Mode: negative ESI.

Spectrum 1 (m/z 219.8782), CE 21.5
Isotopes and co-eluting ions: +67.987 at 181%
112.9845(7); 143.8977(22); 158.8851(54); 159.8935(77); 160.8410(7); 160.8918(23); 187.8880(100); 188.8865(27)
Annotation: Likely inorganic or metal-containing ion. Confidence 0.80. Eluted at 1897 s.

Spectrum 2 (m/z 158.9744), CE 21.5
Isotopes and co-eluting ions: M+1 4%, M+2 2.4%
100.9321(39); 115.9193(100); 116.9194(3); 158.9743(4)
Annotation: Likely inorganic or metal-containing ion. Confidence 0.80. Eluted at 1898 s.

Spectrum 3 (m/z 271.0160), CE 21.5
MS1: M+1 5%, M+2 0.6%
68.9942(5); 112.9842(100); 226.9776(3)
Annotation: Likely inorganic or metal-containing ion. Confidence 0.80. Eluted at 1898 s.

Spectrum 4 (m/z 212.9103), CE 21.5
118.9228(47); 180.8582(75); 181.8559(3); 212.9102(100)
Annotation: Likely inorganic or metal-containing ion. Confidence 0.80. Eluted at 1898 s.

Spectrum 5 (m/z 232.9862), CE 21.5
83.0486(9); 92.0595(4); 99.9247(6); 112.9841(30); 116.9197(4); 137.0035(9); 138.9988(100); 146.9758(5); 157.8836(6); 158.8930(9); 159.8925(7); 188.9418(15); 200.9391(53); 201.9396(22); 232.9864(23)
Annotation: Likely inorganic or metal-containing ion. Confidence 0.80. The spectrum may be mixed. Eluted at 1898 s.

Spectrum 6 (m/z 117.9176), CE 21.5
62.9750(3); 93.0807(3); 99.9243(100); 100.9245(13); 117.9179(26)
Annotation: Likely inorganic or metal-containing ion. Confidence 0.65. The spectrum may be mixed. Eluted at 1899 s.

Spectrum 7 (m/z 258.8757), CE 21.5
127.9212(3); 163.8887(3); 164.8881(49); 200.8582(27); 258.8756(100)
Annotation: Likely inorganic or metal-containing ion. Confidence 0.65. Eluted at 1899 s.

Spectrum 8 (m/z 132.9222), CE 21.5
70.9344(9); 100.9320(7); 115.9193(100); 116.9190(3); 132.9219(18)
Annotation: Likely inorganic or metal-containing ion. This scan alone may not settle the call. Confidence 0.78. Eluted at 1899 s.

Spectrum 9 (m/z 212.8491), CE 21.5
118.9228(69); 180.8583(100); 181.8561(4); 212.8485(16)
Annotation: Likely inorganic or metal-containing ion. Confidence 0.80. The spectrum may be mixed. Eluted at 1899 s.

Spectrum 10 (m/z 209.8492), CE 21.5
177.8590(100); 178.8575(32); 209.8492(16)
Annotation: Likely inorganic or metal-containing ion. Confidence 0.80. Eluted at 1899 s.

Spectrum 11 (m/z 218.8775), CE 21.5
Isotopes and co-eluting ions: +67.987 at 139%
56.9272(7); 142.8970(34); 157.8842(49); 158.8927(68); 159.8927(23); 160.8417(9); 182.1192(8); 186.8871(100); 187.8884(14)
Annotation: Likely inorganic or metal-containing ion. Confidence 0.80. Eluted at 1900 s.

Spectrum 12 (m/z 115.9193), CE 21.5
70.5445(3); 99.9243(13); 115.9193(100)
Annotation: Likely inorganic or metal-containing ion. This scan alone may not settle the call. Confidence 0.78. Eluted at 1901 s.

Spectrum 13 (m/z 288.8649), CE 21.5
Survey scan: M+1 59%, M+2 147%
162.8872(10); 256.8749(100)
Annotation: Likely inorganic or metal-containing ion. This scan alone may not settle the call. Confidence 0.78. Eluted at 1901 s.

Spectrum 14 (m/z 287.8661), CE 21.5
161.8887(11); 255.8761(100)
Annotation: Likely inorganic or metal-containing ion. This scan alone may not settle the call. Confidence 0.78. Eluted at 1901 s.

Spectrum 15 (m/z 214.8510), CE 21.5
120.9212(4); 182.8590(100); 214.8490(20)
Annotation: Likely inorganic or metal-containing ion. This scan alone may not settle the call. Confidence 0.78. The spectrum may be mixed. Eluted at 1901 s.

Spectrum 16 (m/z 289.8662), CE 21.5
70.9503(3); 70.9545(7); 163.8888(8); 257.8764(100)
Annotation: Likely inorganic or metal-containing ion. This scan alone may not settle the call. Confidence 0.78. Eluted at 1901 s.

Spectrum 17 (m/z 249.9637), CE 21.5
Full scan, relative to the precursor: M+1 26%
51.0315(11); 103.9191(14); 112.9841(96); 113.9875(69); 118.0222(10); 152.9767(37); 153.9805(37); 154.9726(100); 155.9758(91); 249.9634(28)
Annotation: Likely inorganic or metal-containing ion. Confidence 0.80. Eluted at 1901 s.

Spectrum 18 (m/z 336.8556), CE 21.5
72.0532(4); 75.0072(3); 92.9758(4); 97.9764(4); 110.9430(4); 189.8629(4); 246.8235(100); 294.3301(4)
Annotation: Likely inorganic or metal-containing ion. Confidence 0.65. Eluted at 1902 s.

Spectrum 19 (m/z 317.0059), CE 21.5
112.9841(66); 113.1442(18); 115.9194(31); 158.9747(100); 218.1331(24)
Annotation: Likely inorganic or metal-containing ion. Confidence 0.65. Eluted at 1903 s.

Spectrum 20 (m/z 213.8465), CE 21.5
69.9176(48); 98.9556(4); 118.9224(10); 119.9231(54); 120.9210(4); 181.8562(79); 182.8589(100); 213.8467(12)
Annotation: Likely inorganic or metal-containing ion. Confidence 0.80. The spectrum may be mixed. Eluted at 1903 s.

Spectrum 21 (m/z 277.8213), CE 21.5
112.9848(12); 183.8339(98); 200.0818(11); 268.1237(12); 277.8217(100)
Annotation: Likely inorganic or metal-containing ion. Confidence 0.65. Eluted at 1903 s.

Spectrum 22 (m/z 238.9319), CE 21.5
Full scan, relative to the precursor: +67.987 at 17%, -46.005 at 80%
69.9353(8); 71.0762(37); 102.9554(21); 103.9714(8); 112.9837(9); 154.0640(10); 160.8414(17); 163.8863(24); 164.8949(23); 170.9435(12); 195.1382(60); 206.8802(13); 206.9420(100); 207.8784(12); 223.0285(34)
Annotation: Likely inorganic or metal-containing ion. Confidence 0.80. Eluted at 1903 s.

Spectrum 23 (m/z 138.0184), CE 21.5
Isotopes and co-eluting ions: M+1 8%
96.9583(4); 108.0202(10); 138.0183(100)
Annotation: Likely inorganic or metal-containing ion. This scan alone may not settle the call. Confidence 0.78. Eluted at 1904 s.

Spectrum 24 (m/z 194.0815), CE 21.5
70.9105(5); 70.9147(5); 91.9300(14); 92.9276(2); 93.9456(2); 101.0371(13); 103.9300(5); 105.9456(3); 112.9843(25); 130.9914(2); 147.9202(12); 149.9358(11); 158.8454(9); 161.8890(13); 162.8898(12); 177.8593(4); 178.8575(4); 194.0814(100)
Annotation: Likely inorganic or metal-containing ion. This scan alone may not settle the call. Confidence 0.78. The spectrum may be mixed. Eluted at 1904 s.

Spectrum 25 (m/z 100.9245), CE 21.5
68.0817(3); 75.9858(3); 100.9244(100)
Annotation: Likely inorganic or metal-containing ion. This scan alone may not settle the call. Confidence 0.78. The spectrum may be mixed. Eluted at 1904 s.

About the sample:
Organism or sample type: Solanum lycopersicum
MS platform: Thermo Q Exactive Plus Orbitrap
Preparation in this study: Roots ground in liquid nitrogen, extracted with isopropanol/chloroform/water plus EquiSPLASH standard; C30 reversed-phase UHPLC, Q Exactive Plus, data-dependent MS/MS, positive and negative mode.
Material: roots
Treatment: control (no waterlogging)
Extract: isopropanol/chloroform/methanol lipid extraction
Strain: Moneymaker
Method: C30 reversed phase, negative mode
Project: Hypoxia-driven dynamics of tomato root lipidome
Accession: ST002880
